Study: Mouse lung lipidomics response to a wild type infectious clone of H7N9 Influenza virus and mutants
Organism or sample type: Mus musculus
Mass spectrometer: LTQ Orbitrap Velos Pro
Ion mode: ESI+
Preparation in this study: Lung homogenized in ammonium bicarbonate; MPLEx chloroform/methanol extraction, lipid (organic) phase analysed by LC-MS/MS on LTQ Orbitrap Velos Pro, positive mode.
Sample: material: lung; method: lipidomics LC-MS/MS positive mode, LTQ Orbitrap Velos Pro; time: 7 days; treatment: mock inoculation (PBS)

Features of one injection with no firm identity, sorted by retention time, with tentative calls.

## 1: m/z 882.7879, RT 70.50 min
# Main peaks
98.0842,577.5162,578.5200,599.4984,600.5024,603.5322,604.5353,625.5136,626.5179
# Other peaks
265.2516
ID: Unknown.

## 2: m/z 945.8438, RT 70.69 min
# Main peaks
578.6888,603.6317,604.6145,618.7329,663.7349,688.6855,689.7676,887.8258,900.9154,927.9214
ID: Ion formula probably C60H113O7+.

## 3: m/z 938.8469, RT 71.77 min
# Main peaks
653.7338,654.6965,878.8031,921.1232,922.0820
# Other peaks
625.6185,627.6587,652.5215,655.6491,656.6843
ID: Ion formula probably C61H112NO5+. This ion alone may not settle the call.

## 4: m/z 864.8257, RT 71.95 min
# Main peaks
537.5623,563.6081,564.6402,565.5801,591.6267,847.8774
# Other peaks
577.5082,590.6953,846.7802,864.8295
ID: Ion formula probably C55H108NO5+. What was isolated is the M+2 isotope of that ion. Confidence 0.52.

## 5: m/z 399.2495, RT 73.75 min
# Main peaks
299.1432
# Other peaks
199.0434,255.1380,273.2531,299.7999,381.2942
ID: The ion is C18H40O7P+. This scan alone may not settle the call. Some main peaks are unassigned, so the spectrum may be mixed.

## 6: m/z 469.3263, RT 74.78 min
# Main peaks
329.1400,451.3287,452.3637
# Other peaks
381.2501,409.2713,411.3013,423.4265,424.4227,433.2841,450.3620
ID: Ion formula probably C28H46NaO4+. This ion alone may not settle the call.

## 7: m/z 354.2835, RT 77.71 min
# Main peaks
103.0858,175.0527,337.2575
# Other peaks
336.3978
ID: Mass differences fit NH3 to 337.2575. Small ions: 103.0858 C4H11N2O+.

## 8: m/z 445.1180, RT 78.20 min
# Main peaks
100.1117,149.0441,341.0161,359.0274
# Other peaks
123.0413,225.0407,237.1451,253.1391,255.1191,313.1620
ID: Small ions: 100.1117 C6H14N+.

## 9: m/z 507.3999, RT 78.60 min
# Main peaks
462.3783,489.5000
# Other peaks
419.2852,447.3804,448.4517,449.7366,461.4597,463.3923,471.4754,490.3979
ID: Mass differences fit CH3NO to 462.3783, C2H4O2 to 447.3804.

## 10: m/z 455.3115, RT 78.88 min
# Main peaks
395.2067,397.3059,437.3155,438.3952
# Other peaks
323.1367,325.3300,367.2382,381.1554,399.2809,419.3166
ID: Ion formula probably C27H44NaO4+. This scan alone may not settle the call.

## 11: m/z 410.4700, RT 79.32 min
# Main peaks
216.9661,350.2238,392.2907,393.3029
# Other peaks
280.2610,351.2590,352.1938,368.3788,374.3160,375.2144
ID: Ion formula probably C28H60N+.

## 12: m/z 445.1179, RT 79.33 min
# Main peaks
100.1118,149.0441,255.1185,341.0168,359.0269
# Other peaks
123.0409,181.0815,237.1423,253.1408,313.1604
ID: Small ions: 100.1118 C6H14N+.

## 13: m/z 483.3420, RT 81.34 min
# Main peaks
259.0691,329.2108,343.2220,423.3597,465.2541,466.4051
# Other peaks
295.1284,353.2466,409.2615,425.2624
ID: Ion formula probably C29H48NaO4+. This ion alone may not settle the call.

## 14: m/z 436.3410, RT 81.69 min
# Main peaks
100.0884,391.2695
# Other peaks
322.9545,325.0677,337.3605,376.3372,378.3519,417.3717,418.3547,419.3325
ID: Tentative formulas, best first: C26H46NO4+, score 0.18.

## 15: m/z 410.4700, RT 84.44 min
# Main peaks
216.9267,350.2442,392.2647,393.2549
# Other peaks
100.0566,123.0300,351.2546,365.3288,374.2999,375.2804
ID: Ion formula probably C28H60N+.

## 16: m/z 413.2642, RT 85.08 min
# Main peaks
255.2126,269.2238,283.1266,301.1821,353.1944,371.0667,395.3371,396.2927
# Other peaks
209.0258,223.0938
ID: Ion formula probably C24H38NaO4+.

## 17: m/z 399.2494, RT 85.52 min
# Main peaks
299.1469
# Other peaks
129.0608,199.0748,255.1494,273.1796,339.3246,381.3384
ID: The ion is C18H40O7P+. This scan alone may not settle the call. Some main peaks are unassigned, so the spectrum may be mixed.

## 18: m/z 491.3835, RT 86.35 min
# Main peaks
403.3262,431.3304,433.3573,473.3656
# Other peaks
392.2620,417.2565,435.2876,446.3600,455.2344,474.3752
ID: Ion formula probably C29H51N2O4+. This scan alone may not settle the call.

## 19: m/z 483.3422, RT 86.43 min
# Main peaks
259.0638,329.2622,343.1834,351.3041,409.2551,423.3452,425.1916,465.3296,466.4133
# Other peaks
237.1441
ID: Ion formula probably C29H48NaO4+. This ion alone may not settle the call.

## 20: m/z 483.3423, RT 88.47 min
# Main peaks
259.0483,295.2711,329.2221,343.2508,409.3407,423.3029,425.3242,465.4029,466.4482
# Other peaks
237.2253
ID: Ion formula probably C29H48NaO4+. This ion alone may not settle the call.

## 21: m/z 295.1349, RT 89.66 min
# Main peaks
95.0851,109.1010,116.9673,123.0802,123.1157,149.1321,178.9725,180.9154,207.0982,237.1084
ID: Small ions: 149.1321 C11H17+, 123.1157 C9H15+, 123.0802 C8H11O+, 109.1010 C8H13+, 95.0851 C7H11+.

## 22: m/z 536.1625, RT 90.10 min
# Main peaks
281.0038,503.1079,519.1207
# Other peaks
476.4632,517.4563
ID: Reads as siloxane background ion. This scan alone may not settle the call. Confidence 0.93.
